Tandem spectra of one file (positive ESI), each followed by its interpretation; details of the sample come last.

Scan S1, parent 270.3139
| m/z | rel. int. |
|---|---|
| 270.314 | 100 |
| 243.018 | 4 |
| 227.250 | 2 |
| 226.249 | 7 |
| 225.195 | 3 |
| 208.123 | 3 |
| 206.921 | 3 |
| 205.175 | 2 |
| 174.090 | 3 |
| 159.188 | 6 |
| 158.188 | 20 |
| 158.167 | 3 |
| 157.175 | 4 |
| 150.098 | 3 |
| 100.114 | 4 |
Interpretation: Ion formula probably C18H40N+. A better scan would help confirm this. Elutes at 5.7 min.

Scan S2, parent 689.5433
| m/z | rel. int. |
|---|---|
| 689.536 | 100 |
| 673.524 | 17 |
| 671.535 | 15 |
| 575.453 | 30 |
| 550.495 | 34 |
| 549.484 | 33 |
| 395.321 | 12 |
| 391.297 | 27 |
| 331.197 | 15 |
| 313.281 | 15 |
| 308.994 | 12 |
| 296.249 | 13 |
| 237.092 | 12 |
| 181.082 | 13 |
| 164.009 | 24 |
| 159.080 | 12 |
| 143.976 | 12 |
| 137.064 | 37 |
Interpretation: Mass differences fit H2O to 671.535. Elutes at 7.4 min.

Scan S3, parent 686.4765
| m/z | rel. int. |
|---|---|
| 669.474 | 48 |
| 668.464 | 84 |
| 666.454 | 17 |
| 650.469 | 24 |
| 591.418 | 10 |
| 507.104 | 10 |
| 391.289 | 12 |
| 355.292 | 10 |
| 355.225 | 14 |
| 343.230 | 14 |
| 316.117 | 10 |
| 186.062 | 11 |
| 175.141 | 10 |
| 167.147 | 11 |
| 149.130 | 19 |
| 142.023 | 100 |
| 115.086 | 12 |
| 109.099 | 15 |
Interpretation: Mass differences fit H2O to 668.464. Fragments with one fitting formula: 115.086 C5H11N2O+. Elutes at 7.2 min.

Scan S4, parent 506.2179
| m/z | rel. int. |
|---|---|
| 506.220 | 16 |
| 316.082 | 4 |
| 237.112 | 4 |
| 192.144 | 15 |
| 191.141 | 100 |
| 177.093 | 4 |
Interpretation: Ion formula probably C30H36NO2S2+. Elutes at 7.9 min.
Peak formulas, by exact mass: m/z 191.141 C13H19O+; m/z 316.082 C17H18NOS2+; m/z 506.220 C30H36NO2S2+ precursor

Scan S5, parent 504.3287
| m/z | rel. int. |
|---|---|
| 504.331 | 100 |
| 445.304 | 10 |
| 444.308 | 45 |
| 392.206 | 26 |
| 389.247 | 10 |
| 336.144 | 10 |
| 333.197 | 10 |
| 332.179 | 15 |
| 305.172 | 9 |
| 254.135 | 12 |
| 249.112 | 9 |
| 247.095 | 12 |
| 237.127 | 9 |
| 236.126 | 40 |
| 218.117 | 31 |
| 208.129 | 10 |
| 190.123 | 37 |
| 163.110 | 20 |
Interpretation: Ion C27H47NNaO6+, likely [M+Na]+ of C27H47NO6; structure open. A better scan would help confirm this. Elutes at 7.6 min.
Peak formulas, by exact mass: m/z 163.110 C9H16NaO+; m/z 190.123 C12H16NO+; m/z 208.129 C10H19NNaO2+; m/z 218.117 C13H16NO2+; m/z 237.127 C17H17O+; m/z 249.112 C14H17O4+; m/z 254.135 C11H21NNaO4+; m/z 336.144 C15H23NNaO6+; m/z 392.206 C19H31NNaO6+; m/z 444.308 C25H43NNaO4+ (C2H4O2 lost); m/z 504.331 C27H47NNaO6+ precursor

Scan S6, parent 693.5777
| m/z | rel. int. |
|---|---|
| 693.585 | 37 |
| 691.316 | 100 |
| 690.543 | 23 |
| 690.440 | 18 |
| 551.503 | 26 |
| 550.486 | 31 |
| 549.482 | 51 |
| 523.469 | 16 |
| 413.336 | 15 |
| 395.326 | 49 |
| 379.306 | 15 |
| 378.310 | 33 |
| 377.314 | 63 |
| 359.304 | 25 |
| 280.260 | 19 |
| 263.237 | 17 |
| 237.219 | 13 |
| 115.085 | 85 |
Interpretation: Fragments with one fitting formula: 115.085 C5H11N2O+. Elutes at 7.8 min.

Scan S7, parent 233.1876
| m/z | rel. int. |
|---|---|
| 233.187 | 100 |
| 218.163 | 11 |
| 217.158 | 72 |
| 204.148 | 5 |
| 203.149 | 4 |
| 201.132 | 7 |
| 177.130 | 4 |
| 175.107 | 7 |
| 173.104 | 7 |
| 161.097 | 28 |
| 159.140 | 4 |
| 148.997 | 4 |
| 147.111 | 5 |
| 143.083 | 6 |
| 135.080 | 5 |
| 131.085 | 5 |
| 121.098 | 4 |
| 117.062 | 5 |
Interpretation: No confident match or formula. Elutes at 6.6 min.

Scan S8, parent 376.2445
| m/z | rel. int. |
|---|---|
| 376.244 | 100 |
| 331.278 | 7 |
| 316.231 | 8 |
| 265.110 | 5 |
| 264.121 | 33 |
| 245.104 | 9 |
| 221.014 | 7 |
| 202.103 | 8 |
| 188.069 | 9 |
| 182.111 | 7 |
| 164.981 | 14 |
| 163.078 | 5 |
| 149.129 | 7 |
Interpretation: Ion formula probably C20H35NNaO4+. A better scan would help confirm this. Elutes at 6.9 min.

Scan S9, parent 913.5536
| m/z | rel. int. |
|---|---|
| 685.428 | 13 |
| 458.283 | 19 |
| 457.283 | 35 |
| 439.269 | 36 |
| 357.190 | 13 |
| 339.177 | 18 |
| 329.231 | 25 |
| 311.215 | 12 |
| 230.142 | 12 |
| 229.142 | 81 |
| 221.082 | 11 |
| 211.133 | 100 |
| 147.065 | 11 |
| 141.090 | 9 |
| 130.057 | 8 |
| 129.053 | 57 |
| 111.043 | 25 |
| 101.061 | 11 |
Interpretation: Fragments with one fitting formula: 101.061 C5H9O2+. Elutes at 7.9 min.

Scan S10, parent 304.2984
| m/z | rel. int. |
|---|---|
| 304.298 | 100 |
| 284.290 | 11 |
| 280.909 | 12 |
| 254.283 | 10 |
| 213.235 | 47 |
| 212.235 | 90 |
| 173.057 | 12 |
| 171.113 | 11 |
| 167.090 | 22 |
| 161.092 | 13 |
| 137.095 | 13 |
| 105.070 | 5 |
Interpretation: Ion formula probably C21H38N+. Much of the strong signal is not assigned to this ion. Elutes at 5.9 min.

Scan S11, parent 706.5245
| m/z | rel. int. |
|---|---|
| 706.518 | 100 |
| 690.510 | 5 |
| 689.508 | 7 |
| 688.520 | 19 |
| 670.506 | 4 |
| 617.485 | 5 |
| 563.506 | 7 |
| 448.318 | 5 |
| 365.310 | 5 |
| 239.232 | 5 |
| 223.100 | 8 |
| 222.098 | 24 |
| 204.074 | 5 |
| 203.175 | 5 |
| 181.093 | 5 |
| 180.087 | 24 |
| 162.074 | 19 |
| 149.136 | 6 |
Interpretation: Ion C41H72NO8+, likely [M+H]+ of C41H71NO8; structure open. Elutes at 7.2 min.

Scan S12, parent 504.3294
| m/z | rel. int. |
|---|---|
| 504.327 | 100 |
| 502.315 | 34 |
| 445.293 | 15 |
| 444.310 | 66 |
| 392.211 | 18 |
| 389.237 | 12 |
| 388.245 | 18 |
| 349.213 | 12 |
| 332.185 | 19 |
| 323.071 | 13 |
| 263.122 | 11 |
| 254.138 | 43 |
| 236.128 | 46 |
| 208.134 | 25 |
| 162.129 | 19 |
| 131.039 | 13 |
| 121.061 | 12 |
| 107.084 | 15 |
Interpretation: Ion C27H47NNaO6+, likely [M+Na]+ of C27H47NO6; structure open. A better scan would help confirm this. Elutes at 7.6 min.
Peak formulas, by exact mass: m/z 121.061 C6H10NaO+; m/z 162.129 C11H16N+; m/z 208.134 C12H18NO2+; m/z 236.128 C13H18NO3+; m/z 332.185 C17H27NNaO4+; m/z 349.213 C24H29O2+; m/z 388.245 C21H35NNaO4+; m/z 504.327 C27H47NNaO6+ precursor

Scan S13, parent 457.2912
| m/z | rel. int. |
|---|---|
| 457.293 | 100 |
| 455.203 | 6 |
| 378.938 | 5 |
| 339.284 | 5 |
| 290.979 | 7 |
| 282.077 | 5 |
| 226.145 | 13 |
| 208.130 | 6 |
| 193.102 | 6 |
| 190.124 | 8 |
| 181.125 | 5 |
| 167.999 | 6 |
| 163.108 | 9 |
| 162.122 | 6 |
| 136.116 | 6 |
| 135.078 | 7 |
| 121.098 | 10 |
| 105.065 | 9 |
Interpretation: Fragments with one fitting formula: 162.122 C6H16N3O2+, 105.065 C3H9N2O2+. Elutes at 7.0 min.

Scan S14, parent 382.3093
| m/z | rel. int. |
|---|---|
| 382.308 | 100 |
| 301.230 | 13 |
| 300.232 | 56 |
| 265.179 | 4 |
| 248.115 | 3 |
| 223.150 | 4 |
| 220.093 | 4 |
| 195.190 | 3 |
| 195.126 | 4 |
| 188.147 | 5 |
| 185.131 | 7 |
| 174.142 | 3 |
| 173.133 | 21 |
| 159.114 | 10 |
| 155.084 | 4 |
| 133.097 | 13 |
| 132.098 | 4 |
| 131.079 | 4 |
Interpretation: Candidate ion formulas, none certain: C26H40NO+ (32% of fragment height). Fragments with one fitting formula: 173.133 C13H17+. Elutes at 7.5 min.

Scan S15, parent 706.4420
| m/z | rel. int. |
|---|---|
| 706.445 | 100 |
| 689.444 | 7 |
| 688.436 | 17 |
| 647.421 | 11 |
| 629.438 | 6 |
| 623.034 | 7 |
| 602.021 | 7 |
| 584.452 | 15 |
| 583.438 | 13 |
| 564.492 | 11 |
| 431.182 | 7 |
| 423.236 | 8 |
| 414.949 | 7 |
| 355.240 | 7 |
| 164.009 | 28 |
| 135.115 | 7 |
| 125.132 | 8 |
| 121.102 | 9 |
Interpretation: Fragments with one fitting formula: 125.132 C9H17+, 121.102 C9H13+. Elutes at 6.9 min.

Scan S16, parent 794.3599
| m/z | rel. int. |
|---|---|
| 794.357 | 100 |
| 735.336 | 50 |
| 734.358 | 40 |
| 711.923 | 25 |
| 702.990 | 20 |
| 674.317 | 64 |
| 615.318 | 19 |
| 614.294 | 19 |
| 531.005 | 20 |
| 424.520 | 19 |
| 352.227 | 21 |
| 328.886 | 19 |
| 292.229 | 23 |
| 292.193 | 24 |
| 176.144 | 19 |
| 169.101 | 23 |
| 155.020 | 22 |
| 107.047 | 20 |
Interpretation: Mass differences fit C6H12O6 to 614.294. Fragments with one fitting formula: 169.101 C13H13+. Elutes at 5.8 min.

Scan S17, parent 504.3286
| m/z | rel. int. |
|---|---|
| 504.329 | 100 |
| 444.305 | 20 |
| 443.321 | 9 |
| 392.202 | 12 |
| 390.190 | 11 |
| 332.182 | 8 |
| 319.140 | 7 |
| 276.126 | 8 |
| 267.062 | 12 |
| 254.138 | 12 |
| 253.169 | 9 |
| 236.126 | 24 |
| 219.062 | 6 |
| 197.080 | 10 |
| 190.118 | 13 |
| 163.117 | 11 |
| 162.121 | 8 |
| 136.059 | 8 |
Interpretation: Ion C27H47NNaO6+, likely [M+Na]+ of C27H47NO6; structure open. A better scan would help confirm this. Elutes at 7.6 min.
Peak formulas, by exact mass: m/z 136.059 C4H10NO4+; m/z 190.118 C10H17NNaO+; m/z 197.080 C10H13O4+; m/z 219.062 C10H12NaO4+; m/z 254.138 C13H20NO4+; m/z 332.182 C17H27NNaO4+; m/z 390.190 C19H29NNaO6+; m/z 392.202 C19H31NNaO6+; m/z 444.305 C25H43NNaO4+ (C2H4O2 lost); m/z 504.329 C27H47NNaO6+ precursor

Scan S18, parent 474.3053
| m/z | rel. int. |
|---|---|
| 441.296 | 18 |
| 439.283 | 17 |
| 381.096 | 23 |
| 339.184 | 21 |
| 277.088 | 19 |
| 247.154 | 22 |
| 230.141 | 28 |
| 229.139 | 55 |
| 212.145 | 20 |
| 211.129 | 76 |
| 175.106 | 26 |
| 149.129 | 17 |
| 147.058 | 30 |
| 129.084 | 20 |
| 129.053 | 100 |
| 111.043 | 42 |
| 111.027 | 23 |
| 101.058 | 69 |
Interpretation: Composition C24H44NO8+; not identified further. A better scan would help confirm this. Much of the strong signal is not assigned to this ion. Elutes at 6.3 min.

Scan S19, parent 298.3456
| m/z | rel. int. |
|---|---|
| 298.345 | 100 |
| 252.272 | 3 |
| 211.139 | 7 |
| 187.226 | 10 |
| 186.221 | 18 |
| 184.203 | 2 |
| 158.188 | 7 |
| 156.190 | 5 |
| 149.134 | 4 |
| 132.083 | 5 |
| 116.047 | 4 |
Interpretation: Ion formula probably C20H44N+. Elutes at 6.4 min.

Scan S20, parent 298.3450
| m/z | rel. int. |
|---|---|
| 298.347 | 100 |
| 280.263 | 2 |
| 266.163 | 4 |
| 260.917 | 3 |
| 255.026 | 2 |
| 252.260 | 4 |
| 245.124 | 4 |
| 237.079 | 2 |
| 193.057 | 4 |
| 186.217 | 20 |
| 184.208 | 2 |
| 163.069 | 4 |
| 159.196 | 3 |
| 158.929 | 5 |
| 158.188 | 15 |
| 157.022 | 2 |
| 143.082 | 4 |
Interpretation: Ion formula probably C20H44N+. A better scan would help confirm this. Elutes at 6.3 min.

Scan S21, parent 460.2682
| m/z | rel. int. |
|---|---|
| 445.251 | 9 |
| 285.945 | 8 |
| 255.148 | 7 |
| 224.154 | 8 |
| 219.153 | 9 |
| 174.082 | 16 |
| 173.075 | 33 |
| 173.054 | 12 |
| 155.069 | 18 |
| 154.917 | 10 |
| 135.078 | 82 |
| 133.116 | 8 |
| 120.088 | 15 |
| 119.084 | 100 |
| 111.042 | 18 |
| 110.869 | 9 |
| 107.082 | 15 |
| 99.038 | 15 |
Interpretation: Likely N=C(N)c1ccc(OCCCC2CCN(CCCOc3ccc(C(=N)N)cc3)CC2)cc1 (C25H35N5O2, [M+Na]+). Elutes at 5.4 min.
Peak formulas, by exact mass: m/z 111.042 C4H8NaO2+; m/z 119.084 C9H11+; m/z 135.078 C7H12NaO+
Possible structures for C25H35N5O2 [M+Na]+ (probability): 80% N=C(N)c1ccc(OCCCC2CCN(CCCOc3ccc(C(=N)N)cc3)CC2)cc1; 20% none of these

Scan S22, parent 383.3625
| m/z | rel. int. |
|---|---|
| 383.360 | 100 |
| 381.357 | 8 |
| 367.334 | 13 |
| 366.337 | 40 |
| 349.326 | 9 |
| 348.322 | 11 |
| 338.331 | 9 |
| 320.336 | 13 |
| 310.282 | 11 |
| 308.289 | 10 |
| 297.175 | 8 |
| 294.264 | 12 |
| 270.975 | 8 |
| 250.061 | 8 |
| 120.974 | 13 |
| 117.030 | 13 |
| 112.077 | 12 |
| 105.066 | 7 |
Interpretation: Ion formula probably C23H47N2O2+. Elutes at 5.9 min.

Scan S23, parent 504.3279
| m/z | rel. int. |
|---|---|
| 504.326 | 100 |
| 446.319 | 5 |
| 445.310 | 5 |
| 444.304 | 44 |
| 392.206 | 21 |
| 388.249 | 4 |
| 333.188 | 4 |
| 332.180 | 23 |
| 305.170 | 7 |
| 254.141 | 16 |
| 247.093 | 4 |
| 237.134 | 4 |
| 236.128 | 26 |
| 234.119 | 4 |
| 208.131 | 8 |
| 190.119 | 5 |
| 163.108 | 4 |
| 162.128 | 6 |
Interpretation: Ion formula probably C27H47NNaO6+. Elutes at 7.6 min.
Peak formulas, by exact mass: m/z 162.128 C11H16N+; m/z 163.108 C9H16NaO+; m/z 190.119 C10H17NNaO+; m/z 236.128 C13H18NO3+; m/z 247.093 C12H16NaO4+; m/z 305.170 C16H26NaO4+; m/z 332.180 C17H27NNaO4+; m/z 392.206 C19H31NNaO6+; m/z 444.304 C25H43NNaO4+ (C2H4O2 lost); m/z 504.326 C27H47NNaO6+ precursor

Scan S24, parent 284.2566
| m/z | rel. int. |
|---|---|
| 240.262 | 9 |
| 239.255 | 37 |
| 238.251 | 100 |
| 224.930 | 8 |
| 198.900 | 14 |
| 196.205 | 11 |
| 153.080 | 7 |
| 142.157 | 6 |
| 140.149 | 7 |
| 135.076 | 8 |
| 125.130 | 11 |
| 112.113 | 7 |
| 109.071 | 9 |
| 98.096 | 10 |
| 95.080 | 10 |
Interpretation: Ion formula probably C17H34NO2+. Elutes at 5.4 min.
Peak formulas, by exact mass: m/z 98.096 C6H12N+; m/z 112.113 C7H14N+; m/z 196.205 C13H26N+ (C4H8O2 lost); m/z 238.251 C16H32N+ (CH2O2 lost)

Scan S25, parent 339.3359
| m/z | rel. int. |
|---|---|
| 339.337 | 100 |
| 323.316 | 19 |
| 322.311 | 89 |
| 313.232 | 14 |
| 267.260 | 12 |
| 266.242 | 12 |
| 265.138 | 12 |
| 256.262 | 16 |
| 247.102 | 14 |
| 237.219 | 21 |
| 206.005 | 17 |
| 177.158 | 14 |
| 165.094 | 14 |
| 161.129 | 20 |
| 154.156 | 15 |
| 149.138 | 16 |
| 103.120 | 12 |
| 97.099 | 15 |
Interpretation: Probably FA 17:1 amide of putrescine, C21H42N2O, as [M+H]+. Elutes at 5.7 min.

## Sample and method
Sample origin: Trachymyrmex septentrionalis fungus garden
Acquired on: maXis
Method: C18 UHPLC, maXis Q-TOF ESI
Extract: DCM:MeOH 2:1
Material: fungus garden
Title: 20180213 NSF FGA metadata MassIVE
